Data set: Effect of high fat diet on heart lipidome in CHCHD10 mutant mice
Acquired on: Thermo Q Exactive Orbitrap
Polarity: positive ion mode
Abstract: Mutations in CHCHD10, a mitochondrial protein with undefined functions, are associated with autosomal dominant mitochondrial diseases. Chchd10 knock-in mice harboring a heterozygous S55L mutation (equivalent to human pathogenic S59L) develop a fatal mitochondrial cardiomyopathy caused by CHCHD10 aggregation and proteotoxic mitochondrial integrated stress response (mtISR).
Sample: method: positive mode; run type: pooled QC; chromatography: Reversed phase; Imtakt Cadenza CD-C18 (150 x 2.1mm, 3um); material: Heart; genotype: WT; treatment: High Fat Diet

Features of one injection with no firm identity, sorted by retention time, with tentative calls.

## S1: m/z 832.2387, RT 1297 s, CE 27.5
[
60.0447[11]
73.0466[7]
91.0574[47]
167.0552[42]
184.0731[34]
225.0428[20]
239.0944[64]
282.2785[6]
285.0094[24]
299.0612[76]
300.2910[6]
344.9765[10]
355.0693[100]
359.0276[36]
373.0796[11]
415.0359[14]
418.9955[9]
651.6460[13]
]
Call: Likely siloxane background ion.

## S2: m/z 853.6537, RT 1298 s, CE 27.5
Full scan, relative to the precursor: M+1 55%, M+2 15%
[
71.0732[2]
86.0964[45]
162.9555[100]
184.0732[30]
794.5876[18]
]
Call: Likely the lipid SM 42:1;O2 (C47H95N2O6P, [M+K]+). This ion alone may not settle the call.
Peak assignments: 162.9555 C2H5KO4P+; 86.0964 C5H12N+

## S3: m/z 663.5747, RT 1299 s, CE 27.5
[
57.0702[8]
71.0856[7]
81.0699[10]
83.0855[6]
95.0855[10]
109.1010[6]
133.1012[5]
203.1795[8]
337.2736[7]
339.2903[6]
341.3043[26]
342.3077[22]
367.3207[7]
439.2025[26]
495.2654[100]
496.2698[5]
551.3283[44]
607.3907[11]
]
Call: Composition C41H76NO5+; not identified further. The selected precursor is its M+1 isotope peak. The spectrum may be mixed.

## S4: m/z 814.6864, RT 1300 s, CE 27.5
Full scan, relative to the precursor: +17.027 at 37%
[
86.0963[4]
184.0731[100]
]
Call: Lipid SM 42:2;O2 (C47H93N2O6P, [M+H]+); chains and positions are not fixed. The selected precursor is its M+1 isotope peak.

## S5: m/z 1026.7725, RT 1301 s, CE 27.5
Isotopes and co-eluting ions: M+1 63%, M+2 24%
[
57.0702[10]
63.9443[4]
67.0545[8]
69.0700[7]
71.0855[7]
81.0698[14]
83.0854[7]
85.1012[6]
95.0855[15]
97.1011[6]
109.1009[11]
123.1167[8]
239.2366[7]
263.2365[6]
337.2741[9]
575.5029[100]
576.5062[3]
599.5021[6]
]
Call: By mass alone: 123.1167 C9H15+, 109.1009 C8H13+, 97.1011 C7H13+, 95.0855 C7H11+, 85.1012 C6H13+, 83.0854 C6H11+, 81.0698 C6H9+, 71.0855 C5H11+, 69.0700 C5H9+, 67.0545 C5H7+, 57.0702 C4H9+.

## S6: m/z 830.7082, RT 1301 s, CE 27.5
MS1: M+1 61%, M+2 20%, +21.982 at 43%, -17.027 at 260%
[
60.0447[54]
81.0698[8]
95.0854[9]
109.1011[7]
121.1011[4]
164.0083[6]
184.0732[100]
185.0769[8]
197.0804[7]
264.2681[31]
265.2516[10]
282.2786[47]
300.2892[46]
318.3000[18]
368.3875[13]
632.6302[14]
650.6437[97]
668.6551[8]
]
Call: Precursor loses C6H12O6 to 650.6437. By mass alone: 109.1011 C8H13+, 95.0854 C7H11+, 81.0698 C6H9+, 60.0447 C2H6NO+.

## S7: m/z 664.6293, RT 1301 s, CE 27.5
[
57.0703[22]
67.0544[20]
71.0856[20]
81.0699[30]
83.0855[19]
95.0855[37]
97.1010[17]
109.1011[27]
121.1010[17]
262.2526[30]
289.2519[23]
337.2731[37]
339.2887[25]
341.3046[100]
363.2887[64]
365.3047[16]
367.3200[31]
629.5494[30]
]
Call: By mass alone: 121.1010 C9H13+, 109.1011 C8H13+, 97.1010 C7H13+, 95.0855 C7H11+, 83.0855 C6H11+, 81.0699 C6H9+, 71.0856 C5H11+, 67.0544 C5H7+, 57.0703 C4H9+. The spectrum may be mixed.

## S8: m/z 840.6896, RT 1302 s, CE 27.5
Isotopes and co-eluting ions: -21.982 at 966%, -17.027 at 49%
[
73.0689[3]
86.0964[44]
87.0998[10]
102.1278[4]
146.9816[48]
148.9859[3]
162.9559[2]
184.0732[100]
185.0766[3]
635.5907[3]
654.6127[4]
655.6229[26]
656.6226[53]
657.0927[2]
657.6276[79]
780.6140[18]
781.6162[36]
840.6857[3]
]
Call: Best ion formula, uncertain: C46H96N3NaO6P+. This ion alone may not settle the call.
Peak assignments: 840.6857 C46H96N3NaO6P+ (precursor); 781.6162 C43H87N2NaO6P+ loss of C3H9N; 146.9816 C2H5NaO4P+; 86.0964 C5H12N+

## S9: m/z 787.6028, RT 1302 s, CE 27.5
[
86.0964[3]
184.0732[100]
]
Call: Composition C44H85NO8P+; not identified further. Likely class: Glycerophospholipids. The selected precursor is its M+1 isotope peak. The spectrum may be mixed.

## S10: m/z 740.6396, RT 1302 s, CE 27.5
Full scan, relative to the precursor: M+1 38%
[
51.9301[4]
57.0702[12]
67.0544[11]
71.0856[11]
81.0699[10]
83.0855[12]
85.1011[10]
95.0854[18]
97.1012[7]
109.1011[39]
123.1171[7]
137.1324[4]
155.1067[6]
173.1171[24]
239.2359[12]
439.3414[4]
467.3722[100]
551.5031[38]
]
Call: Best ion formula, uncertain: C44H86NO7+.
Peak assignments: 551.5031 C35H67O4+ loss of C9H19NO3; 467.3722 C28H51O5+; 239.2359 C16H31O+; 173.1171 C9H17O3+; 155.1067 C9H15O2+; 123.1171 C9H15+; 109.1011 C8H13+; 97.1012 C7H13+; 95.0854 C7H11+; 85.1011 C6H13+; 83.0855 C6H11+; 81.0699 C6H9+; 71.0856 C5H11+; 67.0544 C5H7+; 57.0702 C4H9+

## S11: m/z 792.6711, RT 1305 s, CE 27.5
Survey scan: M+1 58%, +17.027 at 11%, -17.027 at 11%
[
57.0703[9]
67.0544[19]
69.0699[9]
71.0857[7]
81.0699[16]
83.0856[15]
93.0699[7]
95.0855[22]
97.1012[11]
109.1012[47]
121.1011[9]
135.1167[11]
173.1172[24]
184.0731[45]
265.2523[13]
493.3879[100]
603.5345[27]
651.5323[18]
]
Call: By mass alone: 173.1172 C9H17O3+, 135.1167 C10H15+, 121.1011 C9H13+, 109.1012 C8H13+, 97.1012 C7H13+, 95.0855 C7H11+, 93.0699 C7H9+, 83.0856 C6H11+, 81.0699 C6H9+, 71.0857 C5H11+, 69.0699 C5H9+, 67.0544 C5H7+, 57.0703 C4H9+.

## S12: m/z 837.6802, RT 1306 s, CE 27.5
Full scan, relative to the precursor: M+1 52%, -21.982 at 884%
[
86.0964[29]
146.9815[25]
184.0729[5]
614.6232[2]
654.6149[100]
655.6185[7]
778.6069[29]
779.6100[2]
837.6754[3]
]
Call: Likely the lipid SM 42:1;O2 (C47H95N2O6P, [M+Na]+).
Peak assignments: 837.6754 C47H95N2NaO6P+ (precursor); 778.6069 C44H86NNaO6P+ loss of C3H9N; 654.6149 C42H81NNaO2+ loss of C5H14NO4P; 146.9815 C2H5NaO4P+; 86.0964 C5H12N+

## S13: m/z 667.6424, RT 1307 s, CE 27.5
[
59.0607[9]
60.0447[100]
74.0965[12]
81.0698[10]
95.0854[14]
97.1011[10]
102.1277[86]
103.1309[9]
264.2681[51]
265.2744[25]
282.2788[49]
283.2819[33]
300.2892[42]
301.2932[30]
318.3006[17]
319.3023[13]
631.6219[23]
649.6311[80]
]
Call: A weak lead: Cer 42:1;O3, C42H83NO4, [M+H]+. The selected precursor is its M+1 isotope peak. The spectrum may be mixed.

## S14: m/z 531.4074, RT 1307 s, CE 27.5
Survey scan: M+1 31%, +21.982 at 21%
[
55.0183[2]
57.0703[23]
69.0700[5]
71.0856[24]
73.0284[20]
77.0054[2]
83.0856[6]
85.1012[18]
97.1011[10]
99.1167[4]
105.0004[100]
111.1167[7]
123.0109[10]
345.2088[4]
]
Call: Likely CCCCCCCCCCCCOC(=O)CCSCCC(=O)OCCCCCCC(O)CCCCC or a close isomer (C30H58O5S, [M+H]+). Likely class: Carboxylic acids and derivatives.
Possible structures for C30H58O5S [M+H]+ (probability): Didodecyl 3,3'-sulphinylbispropionate, CCCCCCCCCCCCOC(=O)CC[S+]([O-])CCC(=O)OCCCCCCCCCCCC, p=0.30; CCCCCCCCCCCCOC(=O)CCSCCC(=O)OCCCCCCC(O)CCCCC, p=0.05; CCCCCCCCCCCCOC(=O)CCSCC(O)C(=O)OCCCCCCCCCCCC, p=0.04; CC(C)CCCCCCCCCOC(=O)CC[S+]([O-])CCC(=O)OCCCCCCCCCC(C)C (in silico), p=0.03; CCCCCCCCCCCCOC(=O)CCSCCC(=O)OCCCCCCCCCCCCO (in silico), p=0.03; none of these, p=0.55
Peak assignments: 123.0109 C3H7O3S+; 111.1167 C8H15+; 105.0004 C3H5O2S+; 99.1167 C7H15+; 97.1011 C7H13+; 85.1012 C6H13+; 83.0856 C6H11+; 73.0284 C3H5O2+; 71.0856 C5H11+; 69.0700 C5H9+; 57.0703 C4H9+

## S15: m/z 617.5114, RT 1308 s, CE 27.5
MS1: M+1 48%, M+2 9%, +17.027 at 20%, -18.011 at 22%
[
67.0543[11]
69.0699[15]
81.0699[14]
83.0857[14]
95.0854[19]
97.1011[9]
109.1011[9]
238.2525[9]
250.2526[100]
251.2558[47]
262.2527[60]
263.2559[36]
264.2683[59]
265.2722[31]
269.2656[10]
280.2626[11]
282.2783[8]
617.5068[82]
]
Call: By mass alone: 109.1011 C8H13+, 97.1011 C7H13+, 95.0854 C7H11+, 83.0857 C6H11+, 81.0699 C6H9+, 69.0699 C5H9+, 67.0543 C5H7+.

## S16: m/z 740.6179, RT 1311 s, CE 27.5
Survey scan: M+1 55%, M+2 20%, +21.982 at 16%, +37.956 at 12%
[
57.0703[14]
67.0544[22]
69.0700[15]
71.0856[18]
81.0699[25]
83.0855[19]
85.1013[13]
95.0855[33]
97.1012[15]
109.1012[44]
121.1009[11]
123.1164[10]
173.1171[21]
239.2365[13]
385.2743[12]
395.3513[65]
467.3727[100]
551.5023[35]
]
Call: Best ion formula, uncertain: C47H82NO5+.
Peak assignments: 551.5023 C35H67O4+ loss of C12H15NO; 467.3727 C28H51O5+; 395.3513 C25H47O3+; 385.2743 C25H37O3+; 239.2365 C16H31O+; 173.1171 C9H17O3+; 123.1164 C9H15+; 121.1009 C9H13+; 109.1012 C8H13+; 97.1012 C7H13+; 95.0855 C7H11+; 85.1013 C6H13+; 83.0855 C6H11+; 81.0699 C6H9+; 71.0856 C5H11+; 69.0700 C5H9+; 67.0544 C5H7+; 57.0703 C4H9+

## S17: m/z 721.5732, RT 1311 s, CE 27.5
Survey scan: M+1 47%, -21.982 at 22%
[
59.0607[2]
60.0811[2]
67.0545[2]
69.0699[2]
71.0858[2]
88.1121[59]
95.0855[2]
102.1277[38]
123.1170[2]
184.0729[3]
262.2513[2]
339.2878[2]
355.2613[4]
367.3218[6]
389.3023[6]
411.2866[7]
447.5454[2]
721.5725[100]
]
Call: Composition C45H78NaO5+; not identified further. This ion alone may not settle the call.

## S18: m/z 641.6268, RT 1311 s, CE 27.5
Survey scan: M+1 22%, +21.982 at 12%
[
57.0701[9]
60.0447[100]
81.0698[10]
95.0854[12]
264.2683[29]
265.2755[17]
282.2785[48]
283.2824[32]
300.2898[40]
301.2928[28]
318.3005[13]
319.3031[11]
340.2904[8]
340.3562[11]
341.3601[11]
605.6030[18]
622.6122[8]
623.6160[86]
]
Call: A weak lead: Cer 40:0;O3, C40H81NO4, [M+H]+. The selected precursor is its M+1 isotope peak.

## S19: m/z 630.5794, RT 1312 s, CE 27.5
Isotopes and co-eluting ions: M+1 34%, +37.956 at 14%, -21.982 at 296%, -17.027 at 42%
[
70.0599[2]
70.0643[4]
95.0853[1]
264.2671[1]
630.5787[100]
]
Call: A weak lead: Cer 39:1;O2, C39H77NO3, [M+Na]+. This ion alone may not settle the call.
Peak assignments: 630.5787 C39H77NNaO3+ (precursor); 264.2671 C16H35NNa+; 95.0853 C7H11+; 70.0643 C4H8N+

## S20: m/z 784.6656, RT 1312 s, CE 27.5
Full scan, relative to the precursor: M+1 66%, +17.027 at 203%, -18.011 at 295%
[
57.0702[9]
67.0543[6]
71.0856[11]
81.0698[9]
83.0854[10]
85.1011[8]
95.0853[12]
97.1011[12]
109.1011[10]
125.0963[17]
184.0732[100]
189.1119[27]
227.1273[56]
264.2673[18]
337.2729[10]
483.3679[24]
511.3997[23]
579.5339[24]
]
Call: By mass alone: 125.0963 C8H13O+, 109.1011 C8H13+, 97.1011 C7H13+, 95.0853 C7H11+, 85.1011 C6H13+, 83.0854 C6H11+, 81.0698 C6H9+, 71.0856 C5H11+, 67.0543 C5H7+, 57.0702 C4H9+.

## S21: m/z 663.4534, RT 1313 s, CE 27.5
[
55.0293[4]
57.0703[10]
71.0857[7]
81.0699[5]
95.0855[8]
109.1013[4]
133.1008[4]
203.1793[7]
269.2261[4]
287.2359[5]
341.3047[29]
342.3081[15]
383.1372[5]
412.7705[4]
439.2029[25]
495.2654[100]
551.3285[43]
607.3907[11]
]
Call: Tentatively Tris(2,4-di-tert-butylphenyl)phosphate, CC(C)(C)c1ccc(OP(=O)(Oc2ccc(C(C)(C)C)cc2C(C)(C)C)Oc2ccc(C(C)(C)C)cc2C(C)(C)C)c(C(C)(C)C)c1 (C42H63O4P, [M+H]+). The spectrum may be mixed.
Possible structures for C42H63O4P [M+H]+ (probability): Tris(2,4-di-tert-butylphenyl)phosphate, CC(C)(C)c1ccc(OP(=O)(Oc2ccc(C(C)(C)C)cc2C(C)(C)C)Oc2ccc(C(C)(C)C)cc2C(C)(C)C)c(C(C)(C)C)c1, p=0.55; tris(3,5-ditert-butylphenyl) phosphate, CC(C)(C)c1cc(OP(=O)(Oc2cc(C(C)(C)C)cc(C(C)(C)C)c2)Oc2cc(C(C)(C)C)cc(C(C)(C)C)c2)cc(C(C)(C)C)c1, p=0.13; tris(2,5-ditert-butylphenyl) phosphate, CC(C)(C)c1ccc(C(C)(C)C)c(OP(=O)(Oc2cc(C(C)(C)C)ccc2C(C)(C)C)Oc2cc(C(C)(C)C)ccc2C(C)(C)C)c1, p=0.07; tris(3,4-ditert-butylphenyl) phosphate, CC(C)(C)c1ccc(OP(=O)(Oc2ccc(C(C)(C)C)c(C(C)(C)C)c2)Oc2ccc(C(C)(C)C)c(C(C)(C)C)c2)cc1C(C)(C)C, p=0.06; tris(2,3-ditert-butylphenyl) phosphate, CC(C)(C)c1cccc(OP(=O)(Oc2cccc(C(C)(C)C)c2C(C)(C)C)Oc2cccc(C(C)(C)C)c2C(C)(C)C)c1C(C)(C)C, p=0.03; none of these, p=0.16
Peak assignments: 607.3907 C38H56O4P+ loss of C4H8; 551.3285 C34H48O4P+ loss of C8H16; 495.2654 C30H40O4P+ loss of C12H24; 439.2029 C26H32O4P+; 287.2359 C20H31O+; 203.1793 C15H23+; 133.1008 C10H13+; 95.0855 C7H11+; 81.0699 C6H9+; 71.0857 C5H11+; 57.0703 C4H9+

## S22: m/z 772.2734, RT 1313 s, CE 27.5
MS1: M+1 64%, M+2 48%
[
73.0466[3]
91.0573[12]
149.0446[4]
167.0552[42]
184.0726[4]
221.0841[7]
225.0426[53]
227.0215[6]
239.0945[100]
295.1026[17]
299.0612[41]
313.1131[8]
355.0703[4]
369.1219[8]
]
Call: Likely siloxane background ion.

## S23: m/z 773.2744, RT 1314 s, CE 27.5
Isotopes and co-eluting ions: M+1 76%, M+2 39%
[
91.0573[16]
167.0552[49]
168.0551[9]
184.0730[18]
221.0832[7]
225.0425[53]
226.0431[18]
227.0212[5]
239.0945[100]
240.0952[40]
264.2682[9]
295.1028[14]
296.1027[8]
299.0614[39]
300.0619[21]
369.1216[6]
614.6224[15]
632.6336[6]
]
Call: Likely siloxane background ion.

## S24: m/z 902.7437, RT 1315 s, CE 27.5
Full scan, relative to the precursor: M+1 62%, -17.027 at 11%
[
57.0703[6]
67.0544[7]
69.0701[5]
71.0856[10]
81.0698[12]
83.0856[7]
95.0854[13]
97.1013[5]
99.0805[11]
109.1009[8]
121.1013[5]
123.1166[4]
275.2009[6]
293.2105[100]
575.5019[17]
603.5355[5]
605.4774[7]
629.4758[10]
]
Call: Best ion formula, uncertain: C55H100NO8+.
Peak assignments: 629.4758 C39H65O6+; 605.4774 C37H65O6+; 603.5355 C39H71O4+; 575.5019 C37H67O4+; 293.2105 C18H29O3+; 275.2009 C18H27O2+; 123.1166 C9H15+; 121.1013 C9H13+; 109.1009 C8H13+; 99.0805 C6H11O+; 97.1013 C7H13+; 95.0854 C7H11+; 83.0856 C6H11+; 81.0698 C6H9+; 71.0856 C5H11+; 69.0701 C5H9+; 67.0544 C5H7+; 57.0703 C4H9+

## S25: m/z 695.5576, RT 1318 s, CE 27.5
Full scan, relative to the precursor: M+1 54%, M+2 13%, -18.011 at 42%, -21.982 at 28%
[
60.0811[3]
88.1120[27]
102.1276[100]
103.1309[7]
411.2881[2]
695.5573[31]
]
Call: Composition C43H76NaO5+; not identified further. This ion alone may not settle the call. Some main peaks are unassigned, so the spectrum may be mixed.
